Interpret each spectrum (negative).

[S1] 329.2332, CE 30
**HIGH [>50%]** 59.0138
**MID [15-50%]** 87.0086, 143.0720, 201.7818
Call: Ion formula probably C18H33O5-. Estimated probability 0.57. The spectrum may be mixed. Observed at 1008 s.
Fragment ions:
59.0138 = C2H3O2-
87.0086 = C3H3O3-
143.0720 = C7H11O3-

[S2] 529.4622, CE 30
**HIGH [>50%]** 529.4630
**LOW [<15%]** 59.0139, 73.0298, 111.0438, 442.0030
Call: Ion formula probably C35H61O3-. A better scan would help confirm this. Estimated probability 0.71. Observed at 1009 s.
Fragment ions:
59.0139 = C2H3O2-
73.0298 = C3H5O2-
529.4630 = precursor

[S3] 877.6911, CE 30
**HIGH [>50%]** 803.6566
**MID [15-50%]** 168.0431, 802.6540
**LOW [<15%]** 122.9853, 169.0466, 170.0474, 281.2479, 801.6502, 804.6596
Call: Ion formula probably C48H96N2O9P-. The selected precursor is its M+2 isotope peak. Observed at 1009 s.

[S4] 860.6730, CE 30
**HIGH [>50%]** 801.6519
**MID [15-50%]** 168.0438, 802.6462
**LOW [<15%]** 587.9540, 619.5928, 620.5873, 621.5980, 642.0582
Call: Ion formula probably C48H92NO11-. The selected precursor is its M+2 isotope peak. Observed at 1008 s.

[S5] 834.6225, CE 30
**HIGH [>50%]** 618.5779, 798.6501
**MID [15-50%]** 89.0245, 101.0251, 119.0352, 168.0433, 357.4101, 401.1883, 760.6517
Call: Ion formula probably C46H89ClNO9-. Observed at 1008 s.

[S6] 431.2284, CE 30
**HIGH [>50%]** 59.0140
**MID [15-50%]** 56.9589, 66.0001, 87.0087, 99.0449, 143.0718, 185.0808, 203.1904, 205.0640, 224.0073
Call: Composition C21H35O9-; not identified further. A better scan would help confirm this. Estimated probability 0.93. Observed at 1011 s.
Fragment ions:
59.0140 = C2H3O2-
87.0087 = C3H3O3-
99.0449 = C5H7O2-
143.0718 = C7H11O3-

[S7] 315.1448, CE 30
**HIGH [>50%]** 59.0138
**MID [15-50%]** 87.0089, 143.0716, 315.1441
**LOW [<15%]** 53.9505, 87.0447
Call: Composition C15H23O7-; not identified further. A better scan would help confirm this. Estimated probability 0.92. The spectrum may be mixed. Observed at 1010 s.
Fragment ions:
59.0138 = C2H3O2-
87.0089 = C3H3O3-
87.0447 = C4H7O2-
143.0716 = C7H11O3-
315.1441 = precursor

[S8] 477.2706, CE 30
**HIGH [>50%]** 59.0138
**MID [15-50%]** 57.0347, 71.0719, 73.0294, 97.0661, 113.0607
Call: Ion formula probably C23H41O10-. A better scan would help confirm this. Estimated probability 0.78. The spectrum may be mixed. Observed at 1010 s.
Fragment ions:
57.0347 = C3H5O-
59.0138 = C2H3O2-
73.0294 = C3H5O2-
97.0661 = C6H9O-
113.0607 = C6H9O2-

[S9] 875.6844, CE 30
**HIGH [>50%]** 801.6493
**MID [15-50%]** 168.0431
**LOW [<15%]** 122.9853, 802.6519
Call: Likely the lipid SM 41:1;O3 (C46H93N2O7P, [M+CH3COO]-). Estimated probability 0.86. Observed at 1007 s.
Fragment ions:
168.0431 = C4H11NO4P-
801.6493 = C45H90N2O7P-

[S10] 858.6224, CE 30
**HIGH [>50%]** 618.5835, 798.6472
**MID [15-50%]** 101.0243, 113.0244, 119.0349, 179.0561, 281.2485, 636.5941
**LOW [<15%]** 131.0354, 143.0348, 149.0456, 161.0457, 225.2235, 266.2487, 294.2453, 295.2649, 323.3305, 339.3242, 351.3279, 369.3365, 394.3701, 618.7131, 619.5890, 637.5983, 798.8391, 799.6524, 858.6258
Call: No formula scored well. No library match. The spectrum may be mixed. Observed at 1009 s.

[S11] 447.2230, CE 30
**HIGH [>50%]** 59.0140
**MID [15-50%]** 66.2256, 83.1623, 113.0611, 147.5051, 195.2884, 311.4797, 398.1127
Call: Ion formula probably C21H35O10-. Much of the strong signal is not assigned to this ion. Observed at 1009 s.

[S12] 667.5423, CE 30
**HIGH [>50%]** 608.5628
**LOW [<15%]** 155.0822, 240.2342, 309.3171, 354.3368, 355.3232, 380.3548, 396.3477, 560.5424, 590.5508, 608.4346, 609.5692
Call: Likely inorganic or metal-containing ion. Estimated probability 0.80. Observed at 1008 s.

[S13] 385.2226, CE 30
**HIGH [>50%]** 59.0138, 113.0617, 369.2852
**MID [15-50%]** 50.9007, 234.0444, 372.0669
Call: Composition C20H33O7-; not identified further. Another ion of the same compound would help confirm this. Much of the strong signal is not assigned to this ion. The spectrum may be mixed. Observed at 1011 s.

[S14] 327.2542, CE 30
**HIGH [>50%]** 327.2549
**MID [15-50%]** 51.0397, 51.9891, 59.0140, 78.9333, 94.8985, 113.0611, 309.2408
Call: Composition C19H35O4-; not identified further. A better scan would help confirm this. The spectrum may be mixed. Observed at 1009 s.

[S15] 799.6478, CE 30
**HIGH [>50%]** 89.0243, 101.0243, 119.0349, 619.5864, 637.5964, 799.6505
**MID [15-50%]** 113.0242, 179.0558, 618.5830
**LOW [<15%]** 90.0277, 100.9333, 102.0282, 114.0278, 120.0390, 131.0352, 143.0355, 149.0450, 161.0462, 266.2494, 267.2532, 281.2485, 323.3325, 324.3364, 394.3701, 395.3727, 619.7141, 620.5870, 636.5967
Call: Losses from the precursor: C6H10O5 to 637.5964, C6H12O6 to 619.5864. No formula scored well. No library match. Observed at 1008 s.

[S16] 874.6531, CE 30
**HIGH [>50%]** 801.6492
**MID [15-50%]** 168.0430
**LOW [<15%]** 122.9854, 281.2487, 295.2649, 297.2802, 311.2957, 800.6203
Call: Composition C48H93NO10P-; not identified further. Observed at 1008 s.

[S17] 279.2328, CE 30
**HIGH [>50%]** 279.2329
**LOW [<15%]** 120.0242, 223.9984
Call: Ion formula probably C18H31O2-. A better scan would help confirm this. Observed at 1009 s.

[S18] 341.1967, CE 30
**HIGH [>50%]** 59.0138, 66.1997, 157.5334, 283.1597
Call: Ion formula probably C18H29O6-. A better scan would help confirm this. The spectrum may be mixed. Observed at 1011 s.

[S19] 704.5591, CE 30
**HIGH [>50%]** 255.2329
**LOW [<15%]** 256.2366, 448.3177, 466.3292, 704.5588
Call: Likely formula C39H80NO7P ([M-H]-, ion C39H79NO7P-). Estimated probability 0.97. Observed at 1007 s.
Fragment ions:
255.2329 = C16H31O2-
466.3292 = C23H49NO6P-
704.5588 = precursor

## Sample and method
Organism: Caenorhabditis elegans
Instrument: Thermo Orbitrap ID-X Tribrid
Genotype: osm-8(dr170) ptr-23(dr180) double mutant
Time: day 1 adult
Method: negative mode lipidomics, C18
Material: whole worms (day 1 adults)
Medium: NGM plates with OP50, 51 mM NaCl
Sample: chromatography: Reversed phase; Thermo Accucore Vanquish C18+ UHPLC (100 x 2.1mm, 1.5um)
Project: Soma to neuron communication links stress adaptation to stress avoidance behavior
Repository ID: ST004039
